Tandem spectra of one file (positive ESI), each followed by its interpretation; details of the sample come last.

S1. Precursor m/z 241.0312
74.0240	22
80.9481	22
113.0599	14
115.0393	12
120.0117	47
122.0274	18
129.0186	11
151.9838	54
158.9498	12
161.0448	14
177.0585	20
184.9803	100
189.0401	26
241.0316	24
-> [M+H]+ of C6H12N2O4S2, probably Cystine, NC(CSSCC(N)C(=O)O)C(=O)O. Observed at 0.4 min.

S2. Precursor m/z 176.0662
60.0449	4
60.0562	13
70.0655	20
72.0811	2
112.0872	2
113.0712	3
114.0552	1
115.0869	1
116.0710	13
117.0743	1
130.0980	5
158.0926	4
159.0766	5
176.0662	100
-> Small ions: 113.0712 C5H9N2O+, 60.0449 C2H6NO+. Observed at 0.4 min.

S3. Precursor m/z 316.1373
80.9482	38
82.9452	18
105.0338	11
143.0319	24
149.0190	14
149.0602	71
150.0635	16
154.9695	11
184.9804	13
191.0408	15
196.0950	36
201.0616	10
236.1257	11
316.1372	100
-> [M+Na]+ of C12H23NO7; probably CC(C)CC(NC(C=O)C(O)C(O)C(O)CO)C(=O)O or a near isomer. Class: Carboxylic acids and derivatives. This scan alone may not settle the call. Confidence 0.78. Observed at 0.4 min.
Peak assignments: m/z 105.0338 C7H5O+; m/z 143.0319 C4H8NaO4+; m/z 149.0602 C9H9O2+; m/z 196.0950 C8H15NNaO3+; m/z 236.1257 C11H19NNaO3+; m/z 316.1372 precursor
Ranked candidates for C12H23NO7 [M+Na]+: CC(C)CC(NC(C=O)C(O)C(O)C(O)CO)C(=O)O (0.32); CCC(C)C(NC(C=O)C(O)C(O)C(O)CO)C(=O)O (in silico) (0.06); not listed (0.62)

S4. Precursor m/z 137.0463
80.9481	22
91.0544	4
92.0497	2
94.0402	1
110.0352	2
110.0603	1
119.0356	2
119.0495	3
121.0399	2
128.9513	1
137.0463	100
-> Composition C5H5N4O+; not identified further. Observed at 0.4 min.

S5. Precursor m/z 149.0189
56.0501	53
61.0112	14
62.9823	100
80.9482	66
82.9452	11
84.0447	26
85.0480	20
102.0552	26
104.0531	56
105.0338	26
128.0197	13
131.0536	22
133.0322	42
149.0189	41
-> No confident match or formula. Observed at 0.4 min.

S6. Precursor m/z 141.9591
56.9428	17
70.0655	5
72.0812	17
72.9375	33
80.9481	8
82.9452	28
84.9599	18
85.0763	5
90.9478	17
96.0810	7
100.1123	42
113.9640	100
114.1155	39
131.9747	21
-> Likely inorganic or metal-containing ion. Confidence 0.80. Observed at 0.4 min.

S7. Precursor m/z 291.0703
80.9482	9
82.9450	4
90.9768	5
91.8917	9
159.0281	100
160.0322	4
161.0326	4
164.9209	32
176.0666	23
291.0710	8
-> [M+Na]+ of C10H12N4O5, probably Inosine, O=c1nc[nH]c2c1ncn2C1OC(CO)C(O)C1O. Class: Purine nucleosides. Confidence 0.81. Observed at 0.4 min.
Peak assignments: m/z 159.0281 C5H4N4NaO+; m/z 176.0666 C5H10N3O4+; m/z 291.0710 precursor
Ranked candidates for C10H12N4O5 [M+Na]+: Inosine, O=c1nc[nH]c2c1ncn2C1OC(CO)C(O)C1O (0.81); Allopurinol riboside, OCC1OC(n2ncc3c(O)ncnc32)C(O)C1O (0.03); not listed (0.16)

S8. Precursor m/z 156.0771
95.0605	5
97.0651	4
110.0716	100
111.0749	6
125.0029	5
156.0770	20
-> [M+H]+ of C6H9N3O2, probably histidine, NC(Cc1c[nH]cn1)C(=O)O. Class: Carboxylic acids and derivatives. Confidence 0.77. Observed at 0.4 min.
Peak assignments: m/z 95.0605 C5H7N2+; m/z 110.0716 C5H8N3+ histidine immonium; m/z 156.0770 precursor
Ranked candidates for C6H9N3O2 [M+H]+: histidine, NC(Cc1c[nH]cn1)C(=O)O (0.77); not listed (0.23)

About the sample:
Source: Homo sapiens
MS platform: Q Exactive
Material: serum
Title: U19 T1000 Serum Untargeted Metabolomics
Tags: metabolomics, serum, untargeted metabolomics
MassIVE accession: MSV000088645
